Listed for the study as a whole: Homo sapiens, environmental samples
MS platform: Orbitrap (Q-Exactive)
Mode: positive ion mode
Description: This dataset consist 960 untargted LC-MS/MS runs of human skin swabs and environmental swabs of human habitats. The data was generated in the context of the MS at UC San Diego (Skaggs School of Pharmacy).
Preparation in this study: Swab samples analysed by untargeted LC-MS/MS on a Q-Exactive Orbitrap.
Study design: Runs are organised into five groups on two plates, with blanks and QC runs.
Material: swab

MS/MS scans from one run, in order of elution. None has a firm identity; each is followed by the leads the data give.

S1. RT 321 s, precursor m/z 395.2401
m/z=395.240 h=100 assignment=C20H36NaO6+ (precursor)
m/z=349.235 h=46 assignment=C19H34NaO4+ (CH2O2 lost)
m/z=119.086 h=17 assignment=C9H11+
m/z=303.230 h=13 assignment=C18H32NaO2+ (C2H4O4 lost)
m/z=350.239 h=13
m/z=89.061 h=5
m/z=304.239 h=4
m/z=379.318 h=3
m/z=133.088 h=3
m/z=349.195 h=3
m/z=135.082 h=1
m/z=121.103 h=1
m/z=81.071 h=1
m/z=123.118 h=1
m/z=195.140 h=1
m/z=287.204 h=1
m/z=89.055 h=1
m/z=133.066 h=1
m/z=85.102 h=1
m/z=95.087 h=1
m/z=123.082 h=1
m/z=206.119 h=1
m/z=335.171 h=1
m/z=135.118 h=1
m/z=109.103 h=1
m/z=254.178 h=1
m/z=93.071 h=1
m/z=221.237 h=1
m/z=85.066 h=1
m/z=79.924 h=1
Annotation?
Best ion formula, uncertain: C20H36NaO6+. This ion alone may not settle the call. (p = 0.61)

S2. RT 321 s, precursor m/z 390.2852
m/z=149.023 h=100 assignment=C8H5O3+
m/z=263.237 h=39 assignment=C18H31O+
m/z=245.226 h=20 assignment=C18H29+
m/z=97.102 h=19 assignment=C7H13+
m/z=83.086 h=15 assignment=C6H11+
m/z=111.117 h=13 assignment=C8H15+
m/z=167.034 h=11 assignment=C8H7O4+
m/z=81.071 h=9 assignment=C6H9+
m/z=95.086 h=9 assignment=C7H11+
m/z=264.240 h=9
m/z=281.248 h=7 assignment=C18H33O2+
m/z=109.102 h=7 assignment=C8H13+
m/z=125.133 h=6 assignment=C9H17+
m/z=133.103 h=6
m/z=150.027 h=6
m/z=161.132 h=5 assignment=C12H17+
m/z=246.230 h=5
m/z=121.101 h=5 assignment=C9H13+
m/z=149.133 h=5 assignment=C11H17+
m/z=175.148 h=5 assignment=C13H19+
m/z=147.117 h=5 assignment=C11H15+
m/z=123.117 h=5
m/z=165.130 h=5
m/z=163.148 h=4 assignment=C12H19+
m/z=179.143 h=4 assignment=C12H19O+
m/z=135.117 h=4 assignment=C10H15+
m/z=119.086 h=4
m/z=189.164 h=4
m/z=193.159 h=3
m/z=151.112 h=3
m/z=167.146 h=3
m/z=107.086 h=3
m/z=93.070 h=3
m/z=207.174 h=3
m/z=137.133 h=2
m/z=153.128 h=2
Annotation?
Ion C20H40NO6+, likely [M+NH4]+ of C20H36O6; structure open. A better scan would help confirm this. (p = 0.88)

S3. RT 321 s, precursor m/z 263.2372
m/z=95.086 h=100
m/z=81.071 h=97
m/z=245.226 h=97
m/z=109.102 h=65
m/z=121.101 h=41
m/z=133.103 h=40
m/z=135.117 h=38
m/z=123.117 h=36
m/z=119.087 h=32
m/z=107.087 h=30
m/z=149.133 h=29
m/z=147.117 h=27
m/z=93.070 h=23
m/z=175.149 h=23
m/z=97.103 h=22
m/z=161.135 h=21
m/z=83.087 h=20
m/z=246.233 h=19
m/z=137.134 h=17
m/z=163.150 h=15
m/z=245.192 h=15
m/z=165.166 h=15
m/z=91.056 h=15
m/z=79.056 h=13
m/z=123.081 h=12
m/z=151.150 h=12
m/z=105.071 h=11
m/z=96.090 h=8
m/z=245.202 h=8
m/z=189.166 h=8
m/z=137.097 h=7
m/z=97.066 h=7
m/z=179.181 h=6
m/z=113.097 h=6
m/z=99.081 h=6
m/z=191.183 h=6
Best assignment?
Precursor loses H2O to 245.226. Ranked ion formulas (unconfirmed): C18H31O+ (64% of fragment height). If C18H31O+: fragments: 245.226 C18H29+, 175.149 C13H19+, 149.133 C11H17+, 147.117 C11H15+, 137.097 C9H13O+, 135.117 C10H15+, 123.081 C8H11O+, 121.101 C9H13+, 113.097 C7H13O+, 109.102 C8H13+, 105.071 C8H9+, 99.081 C6H11O+, 97.066 C6H9O+, 95.086 C7H11+, 93.070 C7H9+, 81.071 C6H9+. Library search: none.

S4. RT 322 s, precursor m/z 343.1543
m/z=163.075 h=100 assignment=C10H11O2+
m/z=105.034 h=70 assignment=C7H5O+
m/z=164.079 h=13
m/z=106.037 h=7
m/z=91.056 h=6
m/z=149.024 h=4
m/z=109.103 h=3
m/z=95.087 h=3
m/z=81.071 h=2
m/z=123.118 h=2
m/z=95.050 h=2
m/z=83.087 h=1
What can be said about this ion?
Tentatively Di(propylene glycol) dibenzoate, CC(COCC(C)OC(=O)c1ccccc1)OC(=O)c1ccccc1 (C20H22O5, [M+H]+). Class: Benzene and substituted derivatives. (p = 0.61).
Candidates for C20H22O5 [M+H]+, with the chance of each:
  Di(propylene glycol) dibenzoate, CC(COCC(C)OC(=O)c1ccccc1)OC(=O)c1ccccc1, p=0.61
  2-(2-benzoyloxypropoxy)propyl benzoate, CC(COC(=O)c1ccccc1)OCC(C)OC(=O)c1ccccc1, p=0.11
  3-(3-benzoyloxypropoxy)propyl benzoate, O=C(OCCCOCCCOC(=O)c1ccccc1)c1ccccc1, p=0.10
  2-(1-benzoyloxypropan-2-yloxy)propyl benzoate, CC(COC(=O)c1ccccc1)OC(C)COC(=O)c1ccccc1, p=0.09
  not listed, p=0.09

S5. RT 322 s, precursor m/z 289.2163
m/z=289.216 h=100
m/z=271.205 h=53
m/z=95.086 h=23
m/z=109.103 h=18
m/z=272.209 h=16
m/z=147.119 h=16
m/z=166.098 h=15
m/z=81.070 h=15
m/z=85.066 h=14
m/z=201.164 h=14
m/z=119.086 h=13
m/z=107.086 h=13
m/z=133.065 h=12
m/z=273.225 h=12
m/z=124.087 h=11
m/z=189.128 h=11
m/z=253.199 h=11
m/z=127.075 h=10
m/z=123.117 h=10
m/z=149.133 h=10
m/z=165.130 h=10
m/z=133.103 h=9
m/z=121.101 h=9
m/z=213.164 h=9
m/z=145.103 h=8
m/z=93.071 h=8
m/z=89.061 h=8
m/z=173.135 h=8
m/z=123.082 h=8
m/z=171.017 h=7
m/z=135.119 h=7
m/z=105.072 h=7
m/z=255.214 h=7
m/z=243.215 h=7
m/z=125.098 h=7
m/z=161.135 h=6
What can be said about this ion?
Ion formula C19H29O2+; adduct and structure open.

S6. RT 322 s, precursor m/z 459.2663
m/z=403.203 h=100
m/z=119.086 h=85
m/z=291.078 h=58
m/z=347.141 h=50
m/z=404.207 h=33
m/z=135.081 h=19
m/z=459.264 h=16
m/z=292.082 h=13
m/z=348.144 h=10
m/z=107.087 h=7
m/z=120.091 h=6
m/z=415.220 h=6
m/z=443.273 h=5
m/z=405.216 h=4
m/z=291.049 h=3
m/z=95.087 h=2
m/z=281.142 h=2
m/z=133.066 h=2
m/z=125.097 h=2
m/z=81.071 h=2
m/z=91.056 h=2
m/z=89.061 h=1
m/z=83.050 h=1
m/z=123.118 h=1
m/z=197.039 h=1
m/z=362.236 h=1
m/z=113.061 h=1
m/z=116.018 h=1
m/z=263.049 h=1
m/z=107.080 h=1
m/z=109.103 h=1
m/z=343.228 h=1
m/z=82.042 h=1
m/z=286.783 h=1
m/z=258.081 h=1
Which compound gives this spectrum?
Precursor loses C4H8 to 403.203. Small ions: 119.086 C9H11+. Formula: undetermined. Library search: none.

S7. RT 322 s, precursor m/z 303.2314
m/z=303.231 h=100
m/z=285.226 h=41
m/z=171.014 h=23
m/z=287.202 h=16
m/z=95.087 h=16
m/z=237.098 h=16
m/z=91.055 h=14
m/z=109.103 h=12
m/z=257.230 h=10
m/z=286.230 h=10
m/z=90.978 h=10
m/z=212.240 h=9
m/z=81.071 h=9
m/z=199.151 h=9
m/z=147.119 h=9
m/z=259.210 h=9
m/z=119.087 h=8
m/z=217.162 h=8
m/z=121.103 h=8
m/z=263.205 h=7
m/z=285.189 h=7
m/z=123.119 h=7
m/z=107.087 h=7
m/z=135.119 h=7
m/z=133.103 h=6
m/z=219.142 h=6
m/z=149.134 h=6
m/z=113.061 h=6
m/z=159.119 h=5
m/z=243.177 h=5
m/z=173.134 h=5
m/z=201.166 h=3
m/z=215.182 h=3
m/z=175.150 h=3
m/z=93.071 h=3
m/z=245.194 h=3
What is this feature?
Best ion formula, uncertain: C20H31O2+.

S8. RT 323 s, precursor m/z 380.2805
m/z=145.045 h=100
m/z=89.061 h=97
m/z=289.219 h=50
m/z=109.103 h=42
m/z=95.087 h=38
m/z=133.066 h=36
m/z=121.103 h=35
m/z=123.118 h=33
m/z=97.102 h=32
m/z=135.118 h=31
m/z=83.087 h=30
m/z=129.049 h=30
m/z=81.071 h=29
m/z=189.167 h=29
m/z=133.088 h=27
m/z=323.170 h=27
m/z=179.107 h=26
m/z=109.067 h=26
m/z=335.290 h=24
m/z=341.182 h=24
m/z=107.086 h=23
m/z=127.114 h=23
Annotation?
Ion C22H38NO4+, likely [M+NH4]+ of C22H34O4; structure open.

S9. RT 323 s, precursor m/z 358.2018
m/z=91.055 h=100 assignment=C7H7+
m/z=149.023 h=70 assignment=C8H5O3+
m/z=163.075 h=58 assignment=C10H11O2+
m/z=105.034 h=23 assignment=C7H5O+
m/z=358.207 h=20
m/z=109.102 h=10 assignment=C8H13+
m/z=150.027 h=10
m/z=205.089 h=9
m/z=289.216 h=9
m/z=95.087 h=7
m/z=92.059 h=7
m/z=81.071 h=7
m/z=279.237 h=6
m/z=201.167 h=5
m/z=123.118 h=4
m/z=121.102 h=3
m/z=290.222 h=3
m/z=127.076 h=3
m/z=83.087 h=2
m/z=137.134 h=2
m/z=317.213 h=2
m/z=151.150 h=2
m/z=149.134 h=2
m/z=101.061 h=2
m/z=202.171 h=2
m/z=274.058 h=2
m/z=251.038 h=2
m/z=303.154 h=2
m/z=261.224 h=2
m/z=206.091 h=2
m/z=267.176 h=2
m/z=135.120 h=2
m/z=97.102 h=1
m/z=123.082 h=1
m/z=297.244 h=1
m/z=147.118 h=1
Annotation?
Best ion formula, uncertain: C21H28NO4+. (p = 0.75)

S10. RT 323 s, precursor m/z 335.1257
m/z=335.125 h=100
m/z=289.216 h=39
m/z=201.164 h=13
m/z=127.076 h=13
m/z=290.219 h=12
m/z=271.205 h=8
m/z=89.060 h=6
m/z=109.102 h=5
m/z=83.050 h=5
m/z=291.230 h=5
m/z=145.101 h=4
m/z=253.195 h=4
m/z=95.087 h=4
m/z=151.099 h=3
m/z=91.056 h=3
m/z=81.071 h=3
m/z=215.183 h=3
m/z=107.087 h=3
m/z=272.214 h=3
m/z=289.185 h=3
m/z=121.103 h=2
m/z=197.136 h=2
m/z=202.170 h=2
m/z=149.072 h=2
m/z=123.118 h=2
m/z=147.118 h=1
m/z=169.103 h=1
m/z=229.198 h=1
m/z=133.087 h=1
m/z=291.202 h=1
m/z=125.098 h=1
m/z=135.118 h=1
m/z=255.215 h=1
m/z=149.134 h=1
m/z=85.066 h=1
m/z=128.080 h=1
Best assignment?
Ion formula C19H20NaO4+; adduct and structure open. This ion alone may not settle the call.

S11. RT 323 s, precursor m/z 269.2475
m/z=109.102 h=100 assignment=C8H13+
m/z=95.086 h=85 assignment=C7H11+
m/z=123.117 h=66
m/z=81.071 h=57 assignment=C6H9+
m/z=83.086 h=43 assignment=C6H11+
m/z=137.133 h=42 assignment=C10H17+
m/z=97.102 h=40 assignment=C7H13+
m/z=217.195 h=37 assignment=C16H25+ (CH8O2 lost)
m/z=135.117 h=30 assignment=C10H15+
m/z=235.206 h=30 assignment=C16H27O+ (CH6O lost)
m/z=121.103 h=30
m/z=111.118 h=28
m/z=149.133 h=25
m/z=107.087 h=25
m/z=163.148 h=18
m/z=127.112 h=18 assignment=C8H15O+
m/z=191.179 h=18 assignment=C14H23+ (C3H10O2 lost)
m/z=151.150 h=16
m/z=133.103 h=15
m/z=85.065 h=15 assignment=C5H9O+
m/z=147.117 h=14 assignment=C11H15+
m/z=269.248 h=14 assignment=C17H33O2+ (precursor)
m/z=93.071 h=13
m/z=233.226 h=13 assignment=C17H29+ (2 H2O lost)
m/z=207.214 h=12
m/z=177.164 h=12
m/z=161.133 h=11
m/z=99.082 h=10
m/z=119.087 h=9
m/z=97.065 h=9 assignment=C6H9O+
m/z=125.098 h=7
m/z=137.098 h=7
m/z=110.106 h=7
m/z=193.198 h=7
m/z=85.103 h=7
m/z=153.130 h=7
What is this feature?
Ion C17H33O2+, likely [M+H]+ of C17H32O2; structure open. (p = 0.81)

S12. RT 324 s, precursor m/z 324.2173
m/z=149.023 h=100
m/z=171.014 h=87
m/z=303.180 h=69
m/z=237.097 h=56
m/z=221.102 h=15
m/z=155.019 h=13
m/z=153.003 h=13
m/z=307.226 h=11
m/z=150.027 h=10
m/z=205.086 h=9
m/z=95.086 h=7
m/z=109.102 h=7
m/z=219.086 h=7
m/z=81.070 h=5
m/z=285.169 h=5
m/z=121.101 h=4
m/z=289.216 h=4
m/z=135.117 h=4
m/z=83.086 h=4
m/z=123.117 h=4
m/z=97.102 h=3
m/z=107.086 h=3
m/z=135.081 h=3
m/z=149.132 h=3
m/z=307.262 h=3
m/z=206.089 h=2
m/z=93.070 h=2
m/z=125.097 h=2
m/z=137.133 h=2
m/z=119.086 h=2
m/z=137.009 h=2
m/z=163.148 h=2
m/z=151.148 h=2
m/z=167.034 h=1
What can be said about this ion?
Ion C18H30NO4+, likely [M+NH4]+ of C18H26O4; structure open.

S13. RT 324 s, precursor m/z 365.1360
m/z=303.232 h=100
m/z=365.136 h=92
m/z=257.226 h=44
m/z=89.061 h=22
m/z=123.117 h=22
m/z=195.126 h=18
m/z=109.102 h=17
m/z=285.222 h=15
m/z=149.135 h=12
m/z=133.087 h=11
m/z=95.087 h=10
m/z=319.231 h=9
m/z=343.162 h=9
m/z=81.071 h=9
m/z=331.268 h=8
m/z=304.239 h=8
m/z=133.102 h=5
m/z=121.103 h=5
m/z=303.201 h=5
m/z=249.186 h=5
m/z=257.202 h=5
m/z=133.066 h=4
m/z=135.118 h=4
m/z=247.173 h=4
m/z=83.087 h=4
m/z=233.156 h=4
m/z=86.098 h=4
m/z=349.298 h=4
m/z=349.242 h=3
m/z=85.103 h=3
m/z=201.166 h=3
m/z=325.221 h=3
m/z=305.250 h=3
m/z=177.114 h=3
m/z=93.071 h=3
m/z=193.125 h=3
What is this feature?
Ion formula C20H22NaO5+; adduct and structure open. A better scan would help confirm this. Some main peaks are unassigned, so the spectrum may be mixed.

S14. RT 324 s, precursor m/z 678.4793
m/z=89.060 h=100 assignment=C4H9O2+
m/z=133.086 h=72 assignment=C6H13O3+
m/z=291.232 h=31 assignment=C19H31O2+
m/z=87.045 h=22 assignment=C4H7O2+
m/z=247.205 h=21 assignment=C17H27O+
m/z=85.102 h=21 assignment=C6H13+
m/z=177.112 h=17 assignment=C8H17O4+
m/z=121.065 h=15 assignment=C8H9O+
m/z=165.091 h=11 assignment=C10H13O2+
m/z=661.455 h=9 assignment=C35H65O11+ (NH3 lost)
m/z=147.082 h=9
m/z=131.070 h=8 assignment=C6H11O3+
m/z=335.264 h=6
m/z=292.240 h=6
m/z=175.099 h=5
m/z=662.468 h=5
m/z=447.357 h=5
m/z=90.065 h=5
m/z=248.214 h=5
m/z=134.091 h=5
m/z=117.093 h=4
m/z=209.121 h=4
m/z=149.098 h=4
m/z=163.114 h=4
m/z=273.225 h=4
m/z=135.081 h=3
m/z=221.141 h=2
m/z=235.135 h=2
m/z=91.055 h=2
m/z=336.267 h=2
m/z=283.179 h=1
m/z=191.109 h=1
m/z=88.049 h=1
m/z=416.208 h=1
m/z=448.359 h=1
m/z=107.071 h=1
What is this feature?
[M+NH4]+ of C35H64O11; a weak lead is CCCCCCCCCc1ccc(OCCOCCOCCOCCOCCOCCOCCOCCOCCOCCO)cc1 or something close to it. Class: Phenol ethers. (p = 0.52).
Candidates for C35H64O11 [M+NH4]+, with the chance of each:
  CCCCCCCCCc1ccc(OCCOCCOCCOCCOCCOCCOCCOCCOCCOCCO)cc1, p=0.18
  CCCCCCC(C)(C)c1ccc(OCCOCCOCCOCCOCCOCCOCCOCCOCCOCCO)cc1, p=0.14
  CC(C)CC(C)CC(C)c1ccc(OCCOCCOCCOCCOCCOCCOCCOCCOCCOCCO)cc1, p=0.06
  not listed, p=0.62

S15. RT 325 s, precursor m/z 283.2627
m/z=171.014 h=100
m/z=83.086 h=76 assignment=C6H11+
m/z=97.102 h=68 assignment=C7H13+
m/z=95.086 h=60 assignment=C7H11+
m/z=135.117 h=60 assignment=C10H15+
m/z=81.071 h=59 assignment=C6H9+
m/z=247.242 h=57 assignment=C18H31+ (2 H2O lost)
m/z=149.133 h=57 assignment=C11H17+
m/z=109.102 h=50 assignment=C8H13+
m/z=121.103 h=48
m/z=237.097 h=46
m/z=85.102 h=46 assignment=C6H13+
m/z=107.086 h=36 assignment=C8H11+
m/z=163.150 h=35
m/z=111.118 h=33
m/z=139.112 h=33 assignment=C9H15O+
m/z=97.065 h=31 assignment=C6H9O+
m/z=93.070 h=30 assignment=C7H9+
m/z=265.252 h=28 assignment=C18H33O+ (H2O lost)
m/z=125.098 h=28
m/z=111.081 h=25 assignment=C7H11O+
m/z=153.128 h=24 assignment=C10H17O+
m/z=177.164 h=22
m/z=123.117 h=21
m/z=167.146 h=20
m/z=153.003 h=18
m/z=242.284 h=17
m/z=155.019 h=16
m/z=248.245 h=15
m/z=191.182 h=14
m/z=151.148 h=14 assignment=C11H19+
m/z=181.158 h=12 assignment=C12H21O+
m/z=137.133 h=11 assignment=C10H17+
m/z=129.093 h=10
m/z=89.061 h=10
m/z=143.108 h=10
What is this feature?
Ion formula C18H35O2+; adduct and structure open. (p = 1.00)

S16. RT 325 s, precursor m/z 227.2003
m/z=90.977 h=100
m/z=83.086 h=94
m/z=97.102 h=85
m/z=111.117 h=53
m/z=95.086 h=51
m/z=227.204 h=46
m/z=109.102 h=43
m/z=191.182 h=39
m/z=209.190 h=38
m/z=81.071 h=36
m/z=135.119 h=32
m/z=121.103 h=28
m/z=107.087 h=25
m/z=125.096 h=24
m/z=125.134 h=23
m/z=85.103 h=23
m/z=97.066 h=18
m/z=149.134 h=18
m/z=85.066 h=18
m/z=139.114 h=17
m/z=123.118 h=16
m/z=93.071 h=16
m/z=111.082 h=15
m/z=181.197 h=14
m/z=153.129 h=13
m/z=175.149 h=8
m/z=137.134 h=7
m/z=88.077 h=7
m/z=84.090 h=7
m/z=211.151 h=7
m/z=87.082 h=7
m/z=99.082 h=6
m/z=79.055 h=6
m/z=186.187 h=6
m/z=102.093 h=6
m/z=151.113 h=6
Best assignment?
Ion formula C14H27O2+; adduct and structure open. A better scan would help confirm this.
